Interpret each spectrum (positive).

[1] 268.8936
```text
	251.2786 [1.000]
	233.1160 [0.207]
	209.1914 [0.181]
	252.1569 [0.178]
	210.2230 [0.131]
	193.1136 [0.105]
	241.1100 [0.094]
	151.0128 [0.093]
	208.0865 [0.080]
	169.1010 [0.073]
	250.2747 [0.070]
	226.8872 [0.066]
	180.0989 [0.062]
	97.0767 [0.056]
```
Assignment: No annotation. Observed at 0.5 min.

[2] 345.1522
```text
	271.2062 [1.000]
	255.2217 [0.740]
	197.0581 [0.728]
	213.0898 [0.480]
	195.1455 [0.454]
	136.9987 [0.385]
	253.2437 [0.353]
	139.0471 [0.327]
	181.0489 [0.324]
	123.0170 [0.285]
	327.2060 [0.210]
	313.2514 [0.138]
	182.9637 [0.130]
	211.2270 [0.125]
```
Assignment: Best ion formula, uncertain: C14H26NaO8+. A better scan would help confirm this. Much of the strong signal is not assigned to this ion. Observed at 4.6 min.

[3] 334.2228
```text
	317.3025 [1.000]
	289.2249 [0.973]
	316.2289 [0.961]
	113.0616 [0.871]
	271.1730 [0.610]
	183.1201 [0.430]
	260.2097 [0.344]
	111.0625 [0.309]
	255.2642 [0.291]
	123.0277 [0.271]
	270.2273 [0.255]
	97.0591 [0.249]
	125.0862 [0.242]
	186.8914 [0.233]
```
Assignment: Unknown. Observed at 5.4 min.

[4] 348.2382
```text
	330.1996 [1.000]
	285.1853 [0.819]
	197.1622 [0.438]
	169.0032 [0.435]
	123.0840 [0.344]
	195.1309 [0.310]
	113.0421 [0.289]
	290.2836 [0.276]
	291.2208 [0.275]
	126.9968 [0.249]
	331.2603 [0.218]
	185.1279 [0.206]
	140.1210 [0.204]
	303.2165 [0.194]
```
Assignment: Losses from the precursor: CH3NO to 303.2165. Observed at 5.6 min.

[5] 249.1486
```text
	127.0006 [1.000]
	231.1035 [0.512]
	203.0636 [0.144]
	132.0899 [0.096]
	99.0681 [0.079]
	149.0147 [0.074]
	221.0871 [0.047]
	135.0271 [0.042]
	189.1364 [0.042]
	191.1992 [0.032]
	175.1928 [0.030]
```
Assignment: Ion formula C15H21O3+; adduct and structure open. A better scan would help confirm this. Much of the strong signal is not assigned to this ion. Observed at 7.4 min.

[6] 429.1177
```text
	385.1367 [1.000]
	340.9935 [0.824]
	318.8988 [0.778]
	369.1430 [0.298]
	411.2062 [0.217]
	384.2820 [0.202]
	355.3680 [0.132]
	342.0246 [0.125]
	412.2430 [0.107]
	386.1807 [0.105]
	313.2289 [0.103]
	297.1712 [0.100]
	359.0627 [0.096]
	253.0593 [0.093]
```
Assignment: Ion formula C22H21O9+; adduct and structure open. A better scan would help confirm this. Much of the strong signal is not assigned to this ion. Observed at 7.5 min.

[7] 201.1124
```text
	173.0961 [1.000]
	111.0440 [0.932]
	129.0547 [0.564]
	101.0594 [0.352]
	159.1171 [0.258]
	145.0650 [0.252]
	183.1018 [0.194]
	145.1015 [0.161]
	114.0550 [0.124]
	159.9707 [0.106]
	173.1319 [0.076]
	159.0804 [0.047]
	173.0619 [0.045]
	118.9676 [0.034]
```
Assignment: Losses from the precursor: H2O to 183.1018. Ion formula C10H17O4+; adduct and structure open. Observed at 7.7 min.
Ranked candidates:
6-(2-hydroxybutoxy)-6-oxohexanoic acid, CCC(O)COC(=O)CCCCC(=O)O as [M+H-H2O]+, p=8%
6-(3-hydroxybutoxy)-6-oxohexanoic acid, CC(O)CCOC(=O)CCCCC(=O)O as [M+H-H2O]+, p=4%
1,6-dioxacyclododecane-7,12-dione, O=C1CCCCC(=O)OCCCCO1 as [M+H]+, p=4%
something else, p=84%

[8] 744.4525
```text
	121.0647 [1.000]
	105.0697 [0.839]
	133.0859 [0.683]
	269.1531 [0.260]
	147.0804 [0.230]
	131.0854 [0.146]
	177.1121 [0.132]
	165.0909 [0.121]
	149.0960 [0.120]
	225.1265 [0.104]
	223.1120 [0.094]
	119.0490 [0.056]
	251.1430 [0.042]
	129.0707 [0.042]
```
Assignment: C38H66NO13+; most likely C38H62O13 as [M+NH4]+. No structure assigned. Observed at 8.6 min.
Ranked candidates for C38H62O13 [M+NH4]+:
OCCOCCOCCOCCOCCOCCOCCOCCOCCOCCOCCOCCOc1ccc(CCc2ccccc2)cc1 (in silico), p=9%
CC(c1ccccc1)c1ccc(OCCOCCOCCOCCOCCOCCOCCOCCOCCOCCOCCOCCO)cc1 (in silico), p=4%
OCCOCCOCCOCCOCCOCCOCCOCCOCCOCCOCCOCCOc1ccccc1CCc1ccccc1 (in silico), p=3%
something else, p=84%

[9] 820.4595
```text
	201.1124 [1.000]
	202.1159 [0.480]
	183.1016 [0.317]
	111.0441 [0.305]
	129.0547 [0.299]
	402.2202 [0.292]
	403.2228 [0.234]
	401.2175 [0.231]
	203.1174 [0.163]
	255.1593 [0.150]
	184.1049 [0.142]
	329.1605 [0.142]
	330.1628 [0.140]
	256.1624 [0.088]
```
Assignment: Best ion formula, uncertain: C40H68NO16+. The selected precursor is its M+2 isotope peak. Observed at 11.3 min.

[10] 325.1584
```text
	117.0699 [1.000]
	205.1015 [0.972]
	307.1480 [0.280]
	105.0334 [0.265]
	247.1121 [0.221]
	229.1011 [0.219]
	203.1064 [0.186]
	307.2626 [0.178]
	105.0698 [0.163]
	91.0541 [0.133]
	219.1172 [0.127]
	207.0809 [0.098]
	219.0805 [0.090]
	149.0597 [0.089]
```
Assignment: Losses from the precursor: H2O to 307.1480, C6H6 to 247.1121. Fragments with one fitting formula: 117.0699 C9H9+, 105.0698 C8H9+, 91.0541 C7H7+. Candidate ion formulas, none certain: C24H21O+ (83% of fragment height); C16H25N2O3S+ (88% of fragment height). Observed at 13.7 min.

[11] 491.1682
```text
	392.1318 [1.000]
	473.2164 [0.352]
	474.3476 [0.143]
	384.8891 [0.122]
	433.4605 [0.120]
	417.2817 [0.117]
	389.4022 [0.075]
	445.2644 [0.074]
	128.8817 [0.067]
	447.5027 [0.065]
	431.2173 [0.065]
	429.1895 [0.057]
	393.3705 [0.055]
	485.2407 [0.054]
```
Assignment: Best ion formula, uncertain: C26H28NaO8+. This ion alone may not settle the call. Much of the strong signal is not assigned to this ion. Observed at 14.3 min.

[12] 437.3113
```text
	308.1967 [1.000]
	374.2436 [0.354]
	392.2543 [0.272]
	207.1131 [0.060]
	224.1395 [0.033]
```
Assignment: Losses from the precursor: C2H7N to 392.2543. Best ion formula, uncertain: C23H41N4O4+. Observed at 15.0 min.

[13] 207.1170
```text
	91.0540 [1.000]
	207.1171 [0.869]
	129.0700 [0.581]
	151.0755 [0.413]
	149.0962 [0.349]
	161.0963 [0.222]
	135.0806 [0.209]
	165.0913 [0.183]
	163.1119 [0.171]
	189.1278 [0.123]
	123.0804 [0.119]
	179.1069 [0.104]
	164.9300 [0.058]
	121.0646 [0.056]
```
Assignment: Losses from the precursor: C6H6 to 129.0700. Best ion formula, uncertain: C16H15+. Observed at 15.0 min.

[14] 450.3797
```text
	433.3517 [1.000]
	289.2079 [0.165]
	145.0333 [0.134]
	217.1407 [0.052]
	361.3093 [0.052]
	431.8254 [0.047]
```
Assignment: Losses from the precursor: NH3 to 433.3517. Candidate ion formulas, none certain: C24H52NO6+ (50% of fragment height). If right, neutral C24H48O6, [M+NH4]+. Observed at 15.6 min.

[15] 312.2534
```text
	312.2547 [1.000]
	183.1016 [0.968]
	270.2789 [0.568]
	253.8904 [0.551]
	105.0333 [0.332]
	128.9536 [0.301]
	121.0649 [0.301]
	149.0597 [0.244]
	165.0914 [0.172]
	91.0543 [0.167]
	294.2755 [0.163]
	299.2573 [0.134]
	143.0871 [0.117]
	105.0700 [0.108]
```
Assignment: Fragments with one fitting formula: 105.0700 C8H9+, 91.0543 C7H7+. Observed at 15.9 min.

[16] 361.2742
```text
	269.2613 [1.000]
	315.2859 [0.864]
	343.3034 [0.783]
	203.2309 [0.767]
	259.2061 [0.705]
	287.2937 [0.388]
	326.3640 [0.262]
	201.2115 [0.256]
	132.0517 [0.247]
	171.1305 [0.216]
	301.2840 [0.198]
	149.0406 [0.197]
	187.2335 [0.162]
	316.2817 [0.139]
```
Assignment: Best ion formula, uncertain: C23H37O3+. Much of the strong signal is not assigned to this ion. Observed at 17.2 min.

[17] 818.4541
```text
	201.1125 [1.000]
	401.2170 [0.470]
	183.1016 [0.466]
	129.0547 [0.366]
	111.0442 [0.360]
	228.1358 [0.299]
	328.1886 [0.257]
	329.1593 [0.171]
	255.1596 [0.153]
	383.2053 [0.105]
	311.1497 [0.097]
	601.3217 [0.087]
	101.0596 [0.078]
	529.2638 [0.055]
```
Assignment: [M+NH4]+ of C40H64O16; best candidate, uncertain: O=C1CCCCC(=O)OCCCCOC(=O)CCCCC(=O)OCCCCOC(=O)CCCCC(=O)OCCCCOC(=O)CCCCC(=O)OCCCCO1. Observed at 17.2 min.
Ranked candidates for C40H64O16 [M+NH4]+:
O=C1CCCCC(=O)OCCCCOC(=O)CCCCC(=O)OCCCCOC(=O)CCCCC(=O)OCCCCOC(=O)CCCCC(=O)OCCCCO1, p=59%
something else, p=41%

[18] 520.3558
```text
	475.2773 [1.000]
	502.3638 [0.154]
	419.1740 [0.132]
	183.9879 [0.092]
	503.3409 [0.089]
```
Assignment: Best ion formula, uncertain: C30H51NO4P+. A better scan would help confirm this. Much of the strong signal is not assigned to this ion. Observed at 17.5 min.

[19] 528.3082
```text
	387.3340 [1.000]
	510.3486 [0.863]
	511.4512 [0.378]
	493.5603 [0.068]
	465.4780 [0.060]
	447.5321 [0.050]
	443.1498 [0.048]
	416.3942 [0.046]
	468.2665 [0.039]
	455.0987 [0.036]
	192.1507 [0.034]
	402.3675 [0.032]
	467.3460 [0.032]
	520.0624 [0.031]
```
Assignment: Best ion formula, uncertain: C27H47NO7P+. A better scan would help confirm this. Much of the strong signal is not assigned to this ion. Observed at 18.8 min.

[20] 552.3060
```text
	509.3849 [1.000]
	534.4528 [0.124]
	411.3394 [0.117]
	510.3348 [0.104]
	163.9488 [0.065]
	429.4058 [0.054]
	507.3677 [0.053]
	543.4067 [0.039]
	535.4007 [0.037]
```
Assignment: Ion formula C27H48NNaO7P+; adduct and structure open. A better scan would help confirm this. Much of the strong signal is not assigned to this ion. Observed at 20.7 min.

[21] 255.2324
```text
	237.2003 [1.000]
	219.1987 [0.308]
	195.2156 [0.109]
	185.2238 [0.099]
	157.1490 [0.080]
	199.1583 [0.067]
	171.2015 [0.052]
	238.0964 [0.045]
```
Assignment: Best ion formula, uncertain: C16H31O2+. A better scan would help confirm this. Much of the strong signal is not assigned to this ion. Observed at 23.3 min.

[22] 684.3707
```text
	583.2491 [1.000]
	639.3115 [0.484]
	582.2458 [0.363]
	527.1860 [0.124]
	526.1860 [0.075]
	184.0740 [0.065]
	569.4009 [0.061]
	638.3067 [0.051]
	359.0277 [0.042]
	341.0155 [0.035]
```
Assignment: Losses from the precursor: C2H7N to 639.3115. Candidate ion formulas, none certain: C36H55NNaO10+ (79% of fragment height). Observed at 23.6 min.

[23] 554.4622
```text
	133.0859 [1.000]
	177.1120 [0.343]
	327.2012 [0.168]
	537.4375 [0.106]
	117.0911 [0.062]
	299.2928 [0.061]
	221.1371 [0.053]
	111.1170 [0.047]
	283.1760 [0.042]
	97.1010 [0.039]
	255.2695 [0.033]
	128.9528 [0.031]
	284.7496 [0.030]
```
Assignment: Losses from the precursor: NH3 to 537.4375. [M+NH4]+ of C29H60O8; a weak lead is CCCCCCCCCCCCCCCOCCOCCOCCOCCOCCOCCOCCO or something close to it. Observed at 25.8 min.
Ranked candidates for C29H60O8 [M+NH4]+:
CCCCCCCCCCCCCCCOCCOCCOCCOCCOCCOCCOCCO, p=32%
something else, p=68%

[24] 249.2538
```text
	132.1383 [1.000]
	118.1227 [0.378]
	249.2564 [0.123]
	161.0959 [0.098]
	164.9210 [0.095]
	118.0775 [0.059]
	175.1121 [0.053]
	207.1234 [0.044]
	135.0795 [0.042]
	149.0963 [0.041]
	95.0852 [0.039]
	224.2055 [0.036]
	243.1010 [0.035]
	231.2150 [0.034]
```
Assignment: Fragments with one fitting formula: 132.1383 C7H18NO+, 118.1227 C6H16NO+. Observed at 26.6 min.

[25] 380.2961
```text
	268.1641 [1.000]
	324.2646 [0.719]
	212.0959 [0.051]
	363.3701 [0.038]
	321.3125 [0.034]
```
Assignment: Ion formula C26H38NO+; adduct and structure open. A better scan would help confirm this. Much of the strong signal is not assigned to this ion. Observed at 27.8 min.

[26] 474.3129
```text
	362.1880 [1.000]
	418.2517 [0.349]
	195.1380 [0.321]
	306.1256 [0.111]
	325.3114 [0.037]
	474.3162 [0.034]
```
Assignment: Losses from the precursor: C4H8 to 418.2517. Candidate ion formulas, none certain: C28H45NO3P+ (93% of fragment height). Observed at 30.8 min.

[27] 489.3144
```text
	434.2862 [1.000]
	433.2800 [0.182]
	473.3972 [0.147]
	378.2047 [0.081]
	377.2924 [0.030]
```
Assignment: Best ion formula, uncertain: C29H46O4P+. A better scan would help confirm this. Much of the strong signal is not assigned to this ion. Observed at 32.1 min.

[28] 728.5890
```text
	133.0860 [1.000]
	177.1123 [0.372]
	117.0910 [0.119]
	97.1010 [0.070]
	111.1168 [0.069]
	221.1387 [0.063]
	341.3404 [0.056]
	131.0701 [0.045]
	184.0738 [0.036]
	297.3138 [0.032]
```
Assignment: [M+NH4]+ of C38H78O11; a weak lead is CCCCCCCCCCCCCCCCCCOCCOCCOCCOCCOCCOCCOCCOCCOCCOCCO or something close to it. Class: Organooxygen compounds. Observed at 32.8 min.
Ranked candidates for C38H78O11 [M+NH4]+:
CCCCCCCCCCCCCCCCCCOCCOCCOCCOCCOCCOCCOCCOCCOCCOCCO, p=37%
something else, p=63%

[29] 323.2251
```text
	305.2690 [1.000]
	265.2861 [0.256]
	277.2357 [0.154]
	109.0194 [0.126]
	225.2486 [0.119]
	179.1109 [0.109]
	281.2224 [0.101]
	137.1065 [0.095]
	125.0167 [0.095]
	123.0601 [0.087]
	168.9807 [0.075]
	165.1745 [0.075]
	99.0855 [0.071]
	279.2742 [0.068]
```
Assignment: Losses from the precursor: H3PO4 to 225.2486. Fragments with one fitting formula: 137.1065 C8H13N2+. Observed at 33.3 min.

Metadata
Species: Homo sapiens
MS platform: LTQ Orbitrap Velos
Preparation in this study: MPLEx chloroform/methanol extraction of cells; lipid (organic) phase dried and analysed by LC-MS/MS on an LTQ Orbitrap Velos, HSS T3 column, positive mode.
Sample: method: lipidomics LC-MS/MS, positive mode, HSS T3, LTQ Orbitrap Velos; time: 24 h; treatment: mock infection (no virus); material: primary lung fibroblasts
Title: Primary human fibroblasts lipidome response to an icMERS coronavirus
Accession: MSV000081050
